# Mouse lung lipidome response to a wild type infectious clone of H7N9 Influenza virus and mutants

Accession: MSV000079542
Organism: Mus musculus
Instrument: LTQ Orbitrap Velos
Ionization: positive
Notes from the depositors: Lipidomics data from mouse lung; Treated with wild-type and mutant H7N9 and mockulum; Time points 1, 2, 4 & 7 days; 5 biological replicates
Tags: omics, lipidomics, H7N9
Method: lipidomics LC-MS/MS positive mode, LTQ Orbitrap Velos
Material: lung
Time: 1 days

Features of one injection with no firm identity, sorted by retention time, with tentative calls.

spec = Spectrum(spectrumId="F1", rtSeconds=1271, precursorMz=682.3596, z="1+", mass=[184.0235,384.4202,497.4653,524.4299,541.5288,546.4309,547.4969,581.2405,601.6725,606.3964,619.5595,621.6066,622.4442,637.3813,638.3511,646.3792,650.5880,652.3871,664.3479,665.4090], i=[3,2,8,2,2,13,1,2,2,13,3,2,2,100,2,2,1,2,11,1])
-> Neutral losses: H2O to 664.3479. Tentative formulas, best first: C35H56NO10S+, score 0.09. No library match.

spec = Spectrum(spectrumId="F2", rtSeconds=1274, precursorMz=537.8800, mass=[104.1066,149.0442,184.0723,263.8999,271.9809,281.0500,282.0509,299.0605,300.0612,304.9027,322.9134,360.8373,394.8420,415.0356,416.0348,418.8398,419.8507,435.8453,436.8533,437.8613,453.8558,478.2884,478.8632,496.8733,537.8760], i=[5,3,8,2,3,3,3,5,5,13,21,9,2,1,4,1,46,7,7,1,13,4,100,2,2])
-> Reads as inorganic or metal-containing ion.

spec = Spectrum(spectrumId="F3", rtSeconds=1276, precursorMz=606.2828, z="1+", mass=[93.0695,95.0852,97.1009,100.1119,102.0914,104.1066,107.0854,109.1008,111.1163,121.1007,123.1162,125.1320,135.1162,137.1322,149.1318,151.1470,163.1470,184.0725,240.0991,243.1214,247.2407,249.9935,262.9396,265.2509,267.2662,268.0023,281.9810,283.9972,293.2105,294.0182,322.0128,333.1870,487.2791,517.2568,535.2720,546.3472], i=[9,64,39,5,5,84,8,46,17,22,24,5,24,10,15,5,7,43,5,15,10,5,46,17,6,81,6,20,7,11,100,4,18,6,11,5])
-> Small ions: 163.1470 C12H19+, 151.1470 C11H19+, 149.1318 C11H17+, 137.1322 C10H17+, 135.1162 C10H15+, 123.1162 C9H15+, 121.1007 C9H13+, 111.1163 C8H15+, 109.1008 C8H13+, 107.0854 C8H11+, 104.1066 C5H14NO+, 97.1009 C7H13+, 95.0852 C7H11+, 93.0695 C7H9+. Often a marker: 104.1066 (choline); isomers are possible. No confident formula. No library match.

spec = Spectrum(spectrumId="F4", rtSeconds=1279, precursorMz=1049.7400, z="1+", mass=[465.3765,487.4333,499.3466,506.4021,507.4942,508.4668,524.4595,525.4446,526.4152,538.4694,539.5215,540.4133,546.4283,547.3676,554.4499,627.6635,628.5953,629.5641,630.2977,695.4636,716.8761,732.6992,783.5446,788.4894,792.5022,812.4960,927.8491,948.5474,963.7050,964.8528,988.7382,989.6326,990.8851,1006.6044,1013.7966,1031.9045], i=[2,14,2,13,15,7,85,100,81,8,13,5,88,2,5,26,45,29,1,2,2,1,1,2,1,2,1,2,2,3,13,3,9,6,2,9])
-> Best ion formula, uncertain: C52H109N2O14P2+. The selected precursor is its M+2 isotope peak.

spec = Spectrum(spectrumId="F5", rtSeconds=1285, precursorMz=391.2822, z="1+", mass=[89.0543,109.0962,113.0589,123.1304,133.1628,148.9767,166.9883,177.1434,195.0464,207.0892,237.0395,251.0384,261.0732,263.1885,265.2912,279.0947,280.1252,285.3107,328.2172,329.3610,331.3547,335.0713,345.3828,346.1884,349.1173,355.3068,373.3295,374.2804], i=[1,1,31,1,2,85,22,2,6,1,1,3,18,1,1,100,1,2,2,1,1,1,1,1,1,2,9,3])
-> Best ion formula, uncertain: C24H39O4+. Much of the strong signal is not assigned to this ion.

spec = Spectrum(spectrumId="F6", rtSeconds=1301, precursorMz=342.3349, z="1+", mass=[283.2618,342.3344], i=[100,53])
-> The ion is C21H44NO2+. A better scan would help confirm this.
Annotated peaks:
- 283.2618 C18H35O2+ (C3H9N lost)
- 342.3344 precursor
Possible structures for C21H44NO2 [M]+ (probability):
- hexadecanoylcholine, CCCCCCCCCCCCCCCC(=O)OCC[N+](C)(C)C 0.11
- not listed 0.89

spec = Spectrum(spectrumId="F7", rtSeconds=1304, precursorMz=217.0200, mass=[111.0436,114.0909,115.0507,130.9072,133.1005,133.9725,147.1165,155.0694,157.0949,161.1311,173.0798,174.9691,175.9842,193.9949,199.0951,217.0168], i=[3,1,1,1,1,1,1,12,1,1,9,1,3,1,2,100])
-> No confident formula. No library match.

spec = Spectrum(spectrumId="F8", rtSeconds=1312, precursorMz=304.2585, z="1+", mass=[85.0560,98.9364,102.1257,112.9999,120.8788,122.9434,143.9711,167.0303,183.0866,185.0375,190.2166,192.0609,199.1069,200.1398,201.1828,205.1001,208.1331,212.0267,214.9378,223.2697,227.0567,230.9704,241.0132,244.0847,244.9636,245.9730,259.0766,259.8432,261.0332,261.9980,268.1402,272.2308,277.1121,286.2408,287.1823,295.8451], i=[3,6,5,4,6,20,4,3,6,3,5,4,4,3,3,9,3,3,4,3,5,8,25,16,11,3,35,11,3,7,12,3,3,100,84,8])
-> Best ion formula, uncertain: C18H35NNaO+. This ion alone may not settle the call. Much of the strong signal is not assigned to this ion.

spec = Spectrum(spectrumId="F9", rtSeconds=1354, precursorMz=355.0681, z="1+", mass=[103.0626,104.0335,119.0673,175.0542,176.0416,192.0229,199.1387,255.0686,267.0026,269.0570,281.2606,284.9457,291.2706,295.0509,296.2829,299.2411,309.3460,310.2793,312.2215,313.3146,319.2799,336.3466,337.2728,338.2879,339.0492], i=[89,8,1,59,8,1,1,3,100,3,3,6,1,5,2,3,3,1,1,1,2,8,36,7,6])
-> Reads as siloxane background ion. A better scan would help confirm this.

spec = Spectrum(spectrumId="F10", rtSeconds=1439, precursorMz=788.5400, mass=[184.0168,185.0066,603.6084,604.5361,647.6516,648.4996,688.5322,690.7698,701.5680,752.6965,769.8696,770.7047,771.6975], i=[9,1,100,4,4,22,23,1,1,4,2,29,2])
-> Best ion formula, uncertain: C42H79NO10P+.

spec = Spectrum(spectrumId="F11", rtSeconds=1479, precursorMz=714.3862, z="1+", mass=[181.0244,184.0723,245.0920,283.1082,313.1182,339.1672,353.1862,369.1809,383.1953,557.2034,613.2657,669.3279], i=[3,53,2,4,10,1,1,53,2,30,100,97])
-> Neutral losses: C2H7N to 669.3279. Tentative formulas, best first: C45H52N3O5+, score 0.08. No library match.

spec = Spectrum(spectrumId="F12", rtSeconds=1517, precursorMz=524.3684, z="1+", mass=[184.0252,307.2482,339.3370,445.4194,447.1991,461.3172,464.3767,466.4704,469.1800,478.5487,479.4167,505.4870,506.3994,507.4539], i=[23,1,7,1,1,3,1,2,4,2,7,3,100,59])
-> Best ion formula, uncertain: C26H55NO7P+. A better scan would help confirm this. Much of the strong signal is not assigned to this ion.

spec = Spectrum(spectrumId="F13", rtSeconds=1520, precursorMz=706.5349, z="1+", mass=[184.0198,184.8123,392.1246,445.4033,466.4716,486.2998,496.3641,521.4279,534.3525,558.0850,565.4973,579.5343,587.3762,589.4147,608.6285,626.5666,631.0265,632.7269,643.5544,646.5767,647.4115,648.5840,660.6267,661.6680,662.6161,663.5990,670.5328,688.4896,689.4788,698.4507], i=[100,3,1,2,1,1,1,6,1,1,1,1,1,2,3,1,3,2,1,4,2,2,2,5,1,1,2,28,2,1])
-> Best ion formula, uncertain: C38H77NO8P+.

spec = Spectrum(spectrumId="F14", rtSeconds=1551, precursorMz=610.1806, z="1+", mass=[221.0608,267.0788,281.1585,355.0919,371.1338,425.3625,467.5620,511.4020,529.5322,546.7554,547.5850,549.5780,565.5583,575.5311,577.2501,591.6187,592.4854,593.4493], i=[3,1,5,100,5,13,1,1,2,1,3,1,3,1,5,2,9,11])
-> Reads as siloxane background ion. A better scan would help confirm this.

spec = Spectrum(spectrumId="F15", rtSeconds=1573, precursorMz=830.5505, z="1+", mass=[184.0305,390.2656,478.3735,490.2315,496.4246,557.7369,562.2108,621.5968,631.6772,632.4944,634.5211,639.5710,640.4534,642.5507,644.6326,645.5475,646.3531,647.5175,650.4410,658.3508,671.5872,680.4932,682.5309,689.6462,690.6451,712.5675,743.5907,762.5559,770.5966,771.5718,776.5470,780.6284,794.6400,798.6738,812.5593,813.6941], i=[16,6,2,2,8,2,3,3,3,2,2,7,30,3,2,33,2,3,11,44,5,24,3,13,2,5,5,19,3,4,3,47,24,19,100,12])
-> Best ion formula, uncertain: C44H81NO11P+. Much of the strong signal is not assigned to this ion.

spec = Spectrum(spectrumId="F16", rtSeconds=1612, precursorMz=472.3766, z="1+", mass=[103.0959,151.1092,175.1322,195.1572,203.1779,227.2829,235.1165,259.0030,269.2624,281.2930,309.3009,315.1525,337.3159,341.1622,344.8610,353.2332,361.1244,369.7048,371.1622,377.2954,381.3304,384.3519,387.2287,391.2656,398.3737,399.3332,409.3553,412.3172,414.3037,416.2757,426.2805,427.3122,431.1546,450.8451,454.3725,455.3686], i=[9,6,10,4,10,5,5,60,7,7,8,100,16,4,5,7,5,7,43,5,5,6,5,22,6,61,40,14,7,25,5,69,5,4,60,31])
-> Best ion formula, uncertain: C30H50NO3+. Much of the strong signal is not assigned to this ion.
